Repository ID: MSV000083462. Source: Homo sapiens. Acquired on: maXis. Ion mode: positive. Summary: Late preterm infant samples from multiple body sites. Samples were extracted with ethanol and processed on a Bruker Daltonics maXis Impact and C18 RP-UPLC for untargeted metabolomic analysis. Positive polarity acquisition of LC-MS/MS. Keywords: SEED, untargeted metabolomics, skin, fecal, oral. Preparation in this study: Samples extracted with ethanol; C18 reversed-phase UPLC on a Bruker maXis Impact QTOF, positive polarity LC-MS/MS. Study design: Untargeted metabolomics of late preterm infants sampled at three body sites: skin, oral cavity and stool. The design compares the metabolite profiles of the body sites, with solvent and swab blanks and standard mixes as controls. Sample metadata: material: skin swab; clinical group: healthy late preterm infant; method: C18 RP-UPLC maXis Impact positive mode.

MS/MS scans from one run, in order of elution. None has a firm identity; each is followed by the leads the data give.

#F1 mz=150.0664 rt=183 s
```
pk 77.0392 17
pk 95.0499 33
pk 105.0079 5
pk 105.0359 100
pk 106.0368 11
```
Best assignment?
Likely formula C7H7N3O ([M+H]+, ion C7H8N3O+). Some main peaks are unassigned, so the spectrum may be mixed.

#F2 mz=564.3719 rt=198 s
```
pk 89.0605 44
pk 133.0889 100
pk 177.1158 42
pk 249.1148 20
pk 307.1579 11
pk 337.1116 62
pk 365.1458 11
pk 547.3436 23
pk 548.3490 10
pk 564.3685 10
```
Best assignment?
Mass differences fit NH3 to 547.3436. Low-mass fragments fit 89.0605 C4H9O2+. Often a marker: 89.0605 (polyethylene glycol unit); isomers are possible. No formula scored well. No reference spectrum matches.

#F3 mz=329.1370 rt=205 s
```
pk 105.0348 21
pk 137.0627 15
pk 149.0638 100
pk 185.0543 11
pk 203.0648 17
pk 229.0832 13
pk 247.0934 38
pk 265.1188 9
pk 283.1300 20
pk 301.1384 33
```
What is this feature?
Ion formula probably C19H21O5+. A better scan would help confirm this. Some main peaks are unassigned, so the spectrum may be mixed.

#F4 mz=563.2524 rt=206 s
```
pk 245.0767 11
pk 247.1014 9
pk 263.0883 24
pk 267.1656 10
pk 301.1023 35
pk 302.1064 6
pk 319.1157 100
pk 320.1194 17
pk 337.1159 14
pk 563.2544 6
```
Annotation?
Ranked ion formulas (unconfirmed): C26H45O9P2+ (100% of fragment height). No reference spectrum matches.

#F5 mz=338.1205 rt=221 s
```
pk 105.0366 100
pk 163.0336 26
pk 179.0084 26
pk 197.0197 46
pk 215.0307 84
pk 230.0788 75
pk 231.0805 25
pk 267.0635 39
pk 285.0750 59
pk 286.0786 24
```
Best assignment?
Ranked ion formulas (unconfirmed): C12H24N3O4S2+ (97% of fragment height). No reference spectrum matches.

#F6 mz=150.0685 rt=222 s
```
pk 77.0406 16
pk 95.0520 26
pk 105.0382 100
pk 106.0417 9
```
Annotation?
Ranked ion formulas (unconfirmed): C4H12N3OS+ (75% of fragment height). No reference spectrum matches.

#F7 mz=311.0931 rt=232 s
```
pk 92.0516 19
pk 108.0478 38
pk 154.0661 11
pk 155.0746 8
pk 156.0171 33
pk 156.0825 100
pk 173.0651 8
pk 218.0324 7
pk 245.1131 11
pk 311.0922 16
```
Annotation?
No formula scored well. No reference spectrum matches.

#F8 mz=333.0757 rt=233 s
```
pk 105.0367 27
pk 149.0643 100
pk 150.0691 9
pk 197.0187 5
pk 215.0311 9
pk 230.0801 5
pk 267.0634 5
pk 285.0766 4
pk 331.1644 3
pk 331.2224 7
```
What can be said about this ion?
Ranked ion formulas (unconfirmed): C12H17N2O7S+ (86% of fragment height). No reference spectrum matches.

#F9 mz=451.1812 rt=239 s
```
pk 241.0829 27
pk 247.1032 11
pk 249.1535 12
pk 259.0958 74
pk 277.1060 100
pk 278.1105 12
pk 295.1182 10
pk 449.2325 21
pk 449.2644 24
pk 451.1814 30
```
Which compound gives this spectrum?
Ion formula probably C21H32NaO7S+. This ion alone may not settle the call. Estimated probability 0.64.
Assigned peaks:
- m/z 241.0829 C13H14NaO3+
- m/z 247.1032 C11H19O4S+
- m/z 249.1535 C12H25O3S+
- m/z 451.1814 C21H32NaO7S+ (precursor)

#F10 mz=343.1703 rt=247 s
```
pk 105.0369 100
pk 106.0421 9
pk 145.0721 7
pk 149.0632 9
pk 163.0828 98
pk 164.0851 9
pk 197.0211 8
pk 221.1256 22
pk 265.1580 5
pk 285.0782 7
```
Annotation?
Ion formula probably C24H23O2+. Possibly formed in the source. Some main peaks are unassigned, so the spectrum may be mixed.

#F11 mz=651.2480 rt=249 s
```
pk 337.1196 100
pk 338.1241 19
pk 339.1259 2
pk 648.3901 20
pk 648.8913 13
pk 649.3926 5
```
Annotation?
Ion formula probably C32H46Cl2NaO8+. This ion alone may not settle the call. Estimated probability 0.61.

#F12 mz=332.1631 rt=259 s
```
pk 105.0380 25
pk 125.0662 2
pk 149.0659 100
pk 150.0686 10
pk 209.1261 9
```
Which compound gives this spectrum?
The ion is C16H27ClNO4+. A better scan would help confirm this. Some main peaks are unassigned, so the spectrum may be mixed.

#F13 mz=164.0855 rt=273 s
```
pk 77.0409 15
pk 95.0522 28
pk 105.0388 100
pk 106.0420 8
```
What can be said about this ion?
Ranked ion formulas (unconfirmed): C5H14N3OS+ (71% of fragment height). The first would be C5H13N3OS as [M+H]+. Under C5H14N3OS+: peaks explained: 105.0388 C4H9OS+, 77.0409 C3H9S+. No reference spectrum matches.

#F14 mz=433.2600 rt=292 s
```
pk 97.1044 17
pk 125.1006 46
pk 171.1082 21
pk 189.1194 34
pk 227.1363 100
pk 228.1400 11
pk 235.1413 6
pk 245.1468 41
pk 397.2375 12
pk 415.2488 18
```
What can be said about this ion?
Mass differences fit H2O to 415.2488, 2 H2O to 397.2375. No formula scored well. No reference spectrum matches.

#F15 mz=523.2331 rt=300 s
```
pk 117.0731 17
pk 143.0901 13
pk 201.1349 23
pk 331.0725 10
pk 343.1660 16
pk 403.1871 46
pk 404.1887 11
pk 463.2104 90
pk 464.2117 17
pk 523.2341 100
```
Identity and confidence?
Mass differences fit C2H4O2 to 463.2104, C6H12O6 to 343.1660. No formula scored well. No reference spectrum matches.

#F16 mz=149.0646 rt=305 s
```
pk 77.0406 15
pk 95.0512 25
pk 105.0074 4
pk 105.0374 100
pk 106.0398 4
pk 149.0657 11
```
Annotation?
Ranked ion formulas (unconfirmed): C6H13O2S+ (83% of fragment height). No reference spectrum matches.

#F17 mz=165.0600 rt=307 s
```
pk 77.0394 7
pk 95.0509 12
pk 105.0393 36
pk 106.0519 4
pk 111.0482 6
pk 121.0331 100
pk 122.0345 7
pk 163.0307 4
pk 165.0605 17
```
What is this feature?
Mass differences fit C2H4O2 to 105.0393. No formula scored well. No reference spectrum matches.

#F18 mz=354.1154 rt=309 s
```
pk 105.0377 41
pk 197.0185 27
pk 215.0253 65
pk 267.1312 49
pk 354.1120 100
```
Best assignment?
Reads as metal adduct ion. A better scan would help confirm this. Estimated probability 0.71.

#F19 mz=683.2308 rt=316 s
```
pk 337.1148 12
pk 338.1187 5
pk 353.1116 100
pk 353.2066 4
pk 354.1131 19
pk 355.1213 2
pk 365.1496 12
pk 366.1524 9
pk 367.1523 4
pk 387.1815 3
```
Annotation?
Ranked ion formulas (unconfirmed): C30H39N2O16+ (95% of fragment height). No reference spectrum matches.

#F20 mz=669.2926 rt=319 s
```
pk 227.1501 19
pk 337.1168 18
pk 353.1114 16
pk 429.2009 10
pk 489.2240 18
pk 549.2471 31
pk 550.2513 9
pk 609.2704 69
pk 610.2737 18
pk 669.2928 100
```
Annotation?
Mass differences fit C2H4O2 to 609.2704, C6H12O6 to 489.2240. No formula scored well. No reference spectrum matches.

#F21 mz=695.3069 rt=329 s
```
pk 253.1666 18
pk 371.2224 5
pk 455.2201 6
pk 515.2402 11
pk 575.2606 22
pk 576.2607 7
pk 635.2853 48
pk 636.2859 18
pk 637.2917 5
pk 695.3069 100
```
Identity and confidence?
Mass differences fit C2H4O2 to 635.2853, C6H12O6 to 515.2402. No formula scored well. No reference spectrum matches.

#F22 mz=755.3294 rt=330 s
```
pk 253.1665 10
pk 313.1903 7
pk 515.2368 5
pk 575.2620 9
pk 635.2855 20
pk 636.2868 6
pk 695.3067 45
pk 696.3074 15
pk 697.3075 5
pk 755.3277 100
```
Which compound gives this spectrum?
Mass differences fit C2H4O2 to 695.3067, C6H12O6 to 575.2620. No formula scored well. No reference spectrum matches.

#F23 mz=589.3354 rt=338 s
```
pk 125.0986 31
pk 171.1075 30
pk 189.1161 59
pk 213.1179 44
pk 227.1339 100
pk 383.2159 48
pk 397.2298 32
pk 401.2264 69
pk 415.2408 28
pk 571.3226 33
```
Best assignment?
Mass differences fit H2O to 571.3226. No formula scored well. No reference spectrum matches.

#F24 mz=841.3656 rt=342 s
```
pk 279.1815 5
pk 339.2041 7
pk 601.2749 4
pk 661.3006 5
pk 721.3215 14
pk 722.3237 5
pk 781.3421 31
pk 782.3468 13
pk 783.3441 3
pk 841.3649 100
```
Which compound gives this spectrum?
Mass differences fit C2H4O2 to 781.3421, C6H12O6 to 661.3006. No formula scored well. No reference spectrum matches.

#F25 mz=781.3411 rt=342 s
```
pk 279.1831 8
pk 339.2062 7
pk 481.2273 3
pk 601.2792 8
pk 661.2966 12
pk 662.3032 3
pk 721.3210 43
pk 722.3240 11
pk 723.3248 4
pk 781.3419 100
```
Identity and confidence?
Mass differences fit C2H4O2 to 721.3210, C6H12O6 to 601.2792. No formula scored well. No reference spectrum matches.

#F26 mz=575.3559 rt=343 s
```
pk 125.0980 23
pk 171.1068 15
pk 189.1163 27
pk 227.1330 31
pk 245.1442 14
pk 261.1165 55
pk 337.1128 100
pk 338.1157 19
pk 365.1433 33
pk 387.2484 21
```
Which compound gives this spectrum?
Low-mass fragments fit 125.0980 C8H13O+. No formula scored well. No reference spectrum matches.

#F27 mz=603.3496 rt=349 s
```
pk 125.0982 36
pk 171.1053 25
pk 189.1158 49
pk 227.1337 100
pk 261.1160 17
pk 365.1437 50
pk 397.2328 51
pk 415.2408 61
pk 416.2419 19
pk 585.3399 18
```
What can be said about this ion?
Mass differences fit H2O to 585.3399. Low-mass fragments fit 125.0982 C8H13O+. No formula scored well. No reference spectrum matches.

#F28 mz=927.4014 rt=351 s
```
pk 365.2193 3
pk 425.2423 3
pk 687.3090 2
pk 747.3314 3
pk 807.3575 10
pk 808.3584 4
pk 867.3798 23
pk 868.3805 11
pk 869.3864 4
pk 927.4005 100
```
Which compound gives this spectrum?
Mass differences fit C2H4O2 to 867.3798, C6H12O6 to 747.3314. No formula scored well. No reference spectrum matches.

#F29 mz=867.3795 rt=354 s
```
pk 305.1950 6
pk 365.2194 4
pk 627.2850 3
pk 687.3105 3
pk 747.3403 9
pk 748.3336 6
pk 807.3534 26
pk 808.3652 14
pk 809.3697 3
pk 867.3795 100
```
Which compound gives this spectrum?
Mass differences fit C2H4O2 to 807.3534, C6H12O6 to 687.3105. No formula scored well. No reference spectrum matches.

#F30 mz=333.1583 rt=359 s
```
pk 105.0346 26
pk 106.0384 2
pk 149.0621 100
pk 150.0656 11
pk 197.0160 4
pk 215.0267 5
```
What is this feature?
Ranked ion formulas (unconfirmed): C14H26N2O5P+ (84% of fragment height). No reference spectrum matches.

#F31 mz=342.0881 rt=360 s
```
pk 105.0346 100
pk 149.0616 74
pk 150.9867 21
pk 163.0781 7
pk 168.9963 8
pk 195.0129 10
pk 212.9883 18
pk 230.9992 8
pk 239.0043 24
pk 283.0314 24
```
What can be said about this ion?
Ranked ion formulas (unconfirmed): C11H21ClN3O5S+ (100% of fragment height). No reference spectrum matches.

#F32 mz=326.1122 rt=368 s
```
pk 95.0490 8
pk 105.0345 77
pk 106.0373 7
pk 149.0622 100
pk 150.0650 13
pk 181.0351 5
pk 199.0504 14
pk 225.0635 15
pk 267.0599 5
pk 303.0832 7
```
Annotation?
Ranked ion formulas (unconfirmed): C15H15F3N3O2+ (89% of fragment height). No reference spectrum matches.

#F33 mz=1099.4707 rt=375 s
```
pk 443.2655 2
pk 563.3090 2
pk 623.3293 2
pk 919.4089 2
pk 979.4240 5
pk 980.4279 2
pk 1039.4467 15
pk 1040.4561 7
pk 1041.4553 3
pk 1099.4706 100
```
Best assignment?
Mass differences fit C2H4O2 to 1039.4467, C6H12O6 to 919.4089. No formula scored well. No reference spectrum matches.

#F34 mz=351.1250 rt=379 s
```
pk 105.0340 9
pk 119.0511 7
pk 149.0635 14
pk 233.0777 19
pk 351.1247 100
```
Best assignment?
The ion is C21H19O5+. A better scan would help confirm this.
